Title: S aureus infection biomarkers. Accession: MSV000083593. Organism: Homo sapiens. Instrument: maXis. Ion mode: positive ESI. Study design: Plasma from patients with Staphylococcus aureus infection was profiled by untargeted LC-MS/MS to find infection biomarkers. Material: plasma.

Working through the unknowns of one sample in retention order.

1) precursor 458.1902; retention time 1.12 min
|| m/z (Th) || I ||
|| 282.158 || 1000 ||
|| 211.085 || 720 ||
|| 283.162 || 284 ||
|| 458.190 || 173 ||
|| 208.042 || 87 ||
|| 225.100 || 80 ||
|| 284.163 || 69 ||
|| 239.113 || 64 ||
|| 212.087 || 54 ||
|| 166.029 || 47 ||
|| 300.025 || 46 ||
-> Ion C23H28N3O7+, likely [M+H]+ of C23H27N3O7; structure open. Confidence 0.72.
Ranked candidates for C23H27N3O7 [M+H]+: CN1CCN2c3ncc(OC4OC(C(=O)O)C(O)C(O)C4O)cc3Cc3ccccc3C2C1 (46%); none of these (54%)
Assigned peaks: m/z 458.190 C23H28N3O7+ (precursor); m/z 282.158 C17H20N3O+; m/z 211.085 C13H11N2O+

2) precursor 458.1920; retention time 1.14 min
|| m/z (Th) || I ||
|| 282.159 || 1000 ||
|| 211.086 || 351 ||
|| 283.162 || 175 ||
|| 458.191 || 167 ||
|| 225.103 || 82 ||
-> Ion C23H28N3O7+, likely [M+H]+ of C23H27N3O7; structure open. Confidence 0.73.
Ranked candidates for C23H27N3O7 [M+H]+: CN1CCN2c3ncc(OC4OC(C(=O)O)C(O)C(O)C4O)cc3Cc3ccccc3C2C1 (46%); none of these (54%)
Assigned peaks: m/z 458.191 C23H28N3O7+ (precursor); m/z 282.159 C17H20N3O+; m/z 211.086 C13H11N2O+

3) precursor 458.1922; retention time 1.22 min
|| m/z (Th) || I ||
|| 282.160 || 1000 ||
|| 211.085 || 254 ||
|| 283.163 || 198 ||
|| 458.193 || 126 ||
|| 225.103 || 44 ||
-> Ion C23H28N3O7+, likely [M+H]+ of C23H27N3O7; structure open. Confidence 0.73.
Ranked candidates for C23H27N3O7 [M+H]+: CN1CCN2c3ncc(OC4OC(C(=O)O)C(O)C(O)C4O)cc3Cc3ccccc3C2C1 (46%); none of these (54%)
Assigned peaks: m/z 458.193 C23H28N3O7+ (precursor); m/z 282.160 C17H20N3O+; m/z 211.085 C13H11N2O+

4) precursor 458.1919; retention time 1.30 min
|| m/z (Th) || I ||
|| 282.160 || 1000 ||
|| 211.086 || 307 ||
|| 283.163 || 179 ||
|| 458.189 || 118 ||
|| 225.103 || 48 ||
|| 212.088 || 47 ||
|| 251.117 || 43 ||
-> Ion C23H28N3O7+, likely [M+H]+ of C23H27N3O7; structure open. Confidence 0.73.
Ranked candidates for C23H27N3O7 [M+H]+: CN1CCN2c3ncc(OC4OC(C(=O)O)C(O)C(O)C4O)cc3Cc3ccccc3C2C1 (46%); none of these (54%)
Assigned peaks: m/z 458.189 C23H28N3O7+ (precursor); m/z 282.160 C17H20N3O+; m/z 251.117 C16H15N2O+; m/z 211.086 C13H11N2O+

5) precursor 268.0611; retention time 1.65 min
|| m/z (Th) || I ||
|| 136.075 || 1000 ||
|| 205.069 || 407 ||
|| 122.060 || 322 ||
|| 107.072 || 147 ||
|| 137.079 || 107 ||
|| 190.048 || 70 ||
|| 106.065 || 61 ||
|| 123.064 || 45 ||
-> [M+H]+ of C10H12F3NO2S, probably Cc1c(OCC(F)(F)F)ccnc1CS(C)=O. Likely class: Pyridines and derivatives. Confidence 0.77.
Ranked candidates for C10H12F3NO2S [M+H]+: Cc1c(OCC(F)(F)F)ccnc1CS(C)=O (77%); none of these (23%)
Assigned peaks: m/z 190.048 C8H7F3NO+ (piece *c1nccc(OCC(F)(F)F)c1C); m/z 136.075 C8H10NO+; m/z 122.060 C7H8NO+; m/z 107.072 C7H9N+•; m/z 106.065 C7H8N+

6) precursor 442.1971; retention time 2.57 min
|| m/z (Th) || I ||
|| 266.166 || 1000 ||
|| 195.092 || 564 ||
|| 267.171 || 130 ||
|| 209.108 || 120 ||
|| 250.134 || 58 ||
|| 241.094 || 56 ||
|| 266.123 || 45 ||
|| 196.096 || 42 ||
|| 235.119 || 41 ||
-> Losses from the precursor: C6H8O6 to 266.166. Tentative formulas, best first: C18H33N3NaO6S+ (score 0.12, explains 92%). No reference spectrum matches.

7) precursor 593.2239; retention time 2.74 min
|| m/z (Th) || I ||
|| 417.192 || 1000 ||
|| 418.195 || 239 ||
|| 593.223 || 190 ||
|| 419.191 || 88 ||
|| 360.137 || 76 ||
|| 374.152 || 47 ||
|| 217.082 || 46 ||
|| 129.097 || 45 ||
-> Losses from the precursor: C6H8O6 to 417.192. Tentative formulas, best first: C33H34N2NaO7+ (score 0.09, explains 85%). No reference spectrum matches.

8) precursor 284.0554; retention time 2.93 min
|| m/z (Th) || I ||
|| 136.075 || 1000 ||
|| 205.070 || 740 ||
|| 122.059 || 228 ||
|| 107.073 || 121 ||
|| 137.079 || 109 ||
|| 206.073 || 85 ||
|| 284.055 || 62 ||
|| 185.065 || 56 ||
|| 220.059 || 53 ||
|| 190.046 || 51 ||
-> [M+H]+ of C10H12F3NO3S; best candidate, uncertain: Cc1c(OCC(F)(F)F)ccnc1CS(C)(=O)=O. Likely class: Pyridines and derivatives. Confidence 0.55.
Ranked candidates for C10H12F3NO3S [M+H]+: Cc1c(OCC(F)(F)F)ccnc1CS(C)(=O)=O (55%); Cc1c(OCC(F)(F)F)ccnc1CS(=O)CO (8%); none of these (37%)
Assigned peaks: m/z 284.055 C10H13F3NO3S+ (precursor); m/z 220.059 C9H12F2NOS+ (CHFO2 lost); m/z 205.070 C9H10F3NO+•; m/z 190.046 C8H7F3NO+ (C2H6O2S lost); m/z 136.075 C8H10NO+; m/z 122.059 C7H8NO+; m/z 107.073 C7H9N+•
